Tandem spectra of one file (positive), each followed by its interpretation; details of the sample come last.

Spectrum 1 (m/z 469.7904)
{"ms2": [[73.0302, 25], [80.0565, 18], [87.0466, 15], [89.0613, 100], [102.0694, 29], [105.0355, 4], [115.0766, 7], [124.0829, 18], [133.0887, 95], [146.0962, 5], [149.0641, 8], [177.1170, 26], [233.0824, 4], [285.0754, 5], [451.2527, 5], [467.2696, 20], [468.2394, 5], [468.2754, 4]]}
By mass alone: 89.0613 C4H9O2+, 73.0302 C3H5O2+. Formula: undetermined. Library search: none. Elutes at 3.9 min.

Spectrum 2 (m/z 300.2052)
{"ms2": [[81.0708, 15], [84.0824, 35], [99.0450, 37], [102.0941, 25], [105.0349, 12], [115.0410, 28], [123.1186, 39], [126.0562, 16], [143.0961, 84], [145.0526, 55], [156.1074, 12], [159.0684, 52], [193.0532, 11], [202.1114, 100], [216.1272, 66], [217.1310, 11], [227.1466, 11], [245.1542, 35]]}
By mass alone: 123.1186 C9H15+, 84.0824 C5H10N+, 81.0708 C6H9+. Formula: undetermined. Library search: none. Elutes at 2.9 min.

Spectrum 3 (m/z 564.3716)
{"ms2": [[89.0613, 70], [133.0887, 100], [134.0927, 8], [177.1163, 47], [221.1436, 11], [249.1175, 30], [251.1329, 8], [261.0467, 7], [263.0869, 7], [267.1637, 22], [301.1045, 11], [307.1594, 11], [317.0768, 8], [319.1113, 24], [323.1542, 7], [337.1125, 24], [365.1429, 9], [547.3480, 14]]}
Mass differences fit NH3 to 547.3480. By mass alone: 89.0613 C4H9O2+. Formula: undetermined. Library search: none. Elutes at 3.3 min.

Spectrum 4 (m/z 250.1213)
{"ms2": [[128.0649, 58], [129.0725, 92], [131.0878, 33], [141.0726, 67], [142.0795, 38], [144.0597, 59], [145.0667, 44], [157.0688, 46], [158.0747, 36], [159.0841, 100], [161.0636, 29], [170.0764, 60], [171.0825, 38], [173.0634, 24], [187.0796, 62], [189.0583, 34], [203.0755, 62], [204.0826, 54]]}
Candidate ion formulas, none certain: C9H20N3O3S+, score 0.16. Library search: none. Elutes at 3.3 min.

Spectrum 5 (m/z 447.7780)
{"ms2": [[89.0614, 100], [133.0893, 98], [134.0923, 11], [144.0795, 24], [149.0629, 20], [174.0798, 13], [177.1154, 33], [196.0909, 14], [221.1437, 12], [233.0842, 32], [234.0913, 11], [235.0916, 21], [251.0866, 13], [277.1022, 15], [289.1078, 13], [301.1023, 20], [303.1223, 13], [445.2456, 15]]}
By mass alone: 89.0614 C4H9O2+. Formula: undetermined. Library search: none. Elutes at 3.8 min.

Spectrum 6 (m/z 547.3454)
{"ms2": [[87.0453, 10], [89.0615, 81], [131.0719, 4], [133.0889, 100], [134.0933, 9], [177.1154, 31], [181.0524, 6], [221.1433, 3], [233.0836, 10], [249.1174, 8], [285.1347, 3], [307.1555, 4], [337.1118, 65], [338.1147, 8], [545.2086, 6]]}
By mass alone: 89.0615 C4H9O2+, 87.0453 C4H7O2+. Formula: undetermined. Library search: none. Elutes at 3.3 min.

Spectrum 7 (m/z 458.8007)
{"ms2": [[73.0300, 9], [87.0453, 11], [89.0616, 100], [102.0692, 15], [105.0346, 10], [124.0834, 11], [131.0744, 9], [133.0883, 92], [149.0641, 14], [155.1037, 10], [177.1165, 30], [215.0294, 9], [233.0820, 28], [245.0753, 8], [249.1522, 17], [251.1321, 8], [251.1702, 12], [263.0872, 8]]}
By mass alone: 89.0616 C4H9O2+, 87.0453 C4H7O2+, 73.0300 C3H5O2+. Formula: undetermined. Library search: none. Elutes at 3.8 min.

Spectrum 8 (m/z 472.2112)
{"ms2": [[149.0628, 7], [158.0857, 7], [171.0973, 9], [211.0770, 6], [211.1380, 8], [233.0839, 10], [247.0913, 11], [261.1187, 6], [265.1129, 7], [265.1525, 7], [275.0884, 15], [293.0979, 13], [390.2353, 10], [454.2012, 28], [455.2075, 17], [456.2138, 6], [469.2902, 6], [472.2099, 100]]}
Mass differences fit H2O to 454.2012. Candidate ion formulas, none certain: C21H34N3O7S+, score 0.14. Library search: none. Elutes at 3.3 min.

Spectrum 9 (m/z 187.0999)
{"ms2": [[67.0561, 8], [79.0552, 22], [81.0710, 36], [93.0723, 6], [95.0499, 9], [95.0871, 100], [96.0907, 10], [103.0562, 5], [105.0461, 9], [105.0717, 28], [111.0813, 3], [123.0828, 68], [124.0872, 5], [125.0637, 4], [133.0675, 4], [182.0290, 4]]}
Mass differences fit CH2O2 + H2O to 123.0828. By mass alone: 95.0871 C7H11+, 81.0710 C6H9+, 79.0552 C6H7+, 67.0561 C5H7+. Formula: undetermined. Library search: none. Elutes at 2.6 min.

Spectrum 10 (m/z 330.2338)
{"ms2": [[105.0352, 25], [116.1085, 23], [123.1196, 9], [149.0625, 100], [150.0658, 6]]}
Ion formula probably C16H30N3O4+. The selected precursor is its M+2 isotope peak. Elutes at 2.9 min.

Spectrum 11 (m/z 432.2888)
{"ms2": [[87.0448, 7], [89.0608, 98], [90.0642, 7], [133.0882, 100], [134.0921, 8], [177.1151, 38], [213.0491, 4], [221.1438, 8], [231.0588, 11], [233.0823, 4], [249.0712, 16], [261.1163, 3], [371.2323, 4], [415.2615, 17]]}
Ion formula probably C24H38N3O4+. A better scan would help confirm this. (p = 0.73). Elutes at 3.0 min.
Fragment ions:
- 87.0448: C4H7O2+
- 371.2323: C22H31N2O3+ (loss of C2H7NO)
- 415.2615: C24H35N2O4+ (loss of NH3)

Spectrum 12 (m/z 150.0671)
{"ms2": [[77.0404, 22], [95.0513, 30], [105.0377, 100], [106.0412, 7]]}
Likely formula C7H7N3O ([M+H]+, ion C7H8N3O+). Much of the strong signal is not assigned to this ion. Elutes at 3.7 min.

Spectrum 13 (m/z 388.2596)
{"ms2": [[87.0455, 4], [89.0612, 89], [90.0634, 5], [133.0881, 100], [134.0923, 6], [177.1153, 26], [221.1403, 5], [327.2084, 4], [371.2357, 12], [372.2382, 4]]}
Mass differences fit NH3 to 371.2357. By mass alone: 89.0612 C4H9O2+. Formula: undetermined. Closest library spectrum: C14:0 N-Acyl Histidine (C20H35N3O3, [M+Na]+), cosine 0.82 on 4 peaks; too weak to name it. Elutes at 2.8 min.

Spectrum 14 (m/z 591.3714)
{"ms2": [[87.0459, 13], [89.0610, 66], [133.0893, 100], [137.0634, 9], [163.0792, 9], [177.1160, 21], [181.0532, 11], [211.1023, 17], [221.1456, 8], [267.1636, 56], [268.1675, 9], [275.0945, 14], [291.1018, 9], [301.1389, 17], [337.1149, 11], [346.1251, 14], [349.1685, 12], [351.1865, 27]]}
By mass alone: 89.0610 C4H9O2+, 87.0459 C4H7O2+. Formula: undetermined. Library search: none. Elutes at 3.4 min.

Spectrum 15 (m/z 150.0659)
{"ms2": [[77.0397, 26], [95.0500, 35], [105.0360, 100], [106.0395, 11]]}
Likely formula C7H7N3O ([M+H]+, ion C7H8N3O+). Much of the strong signal is not assigned to this ion. Elutes at 2.8 min.

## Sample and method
Organism or sample type: Homo sapiens
MS platform: maXis
Preparation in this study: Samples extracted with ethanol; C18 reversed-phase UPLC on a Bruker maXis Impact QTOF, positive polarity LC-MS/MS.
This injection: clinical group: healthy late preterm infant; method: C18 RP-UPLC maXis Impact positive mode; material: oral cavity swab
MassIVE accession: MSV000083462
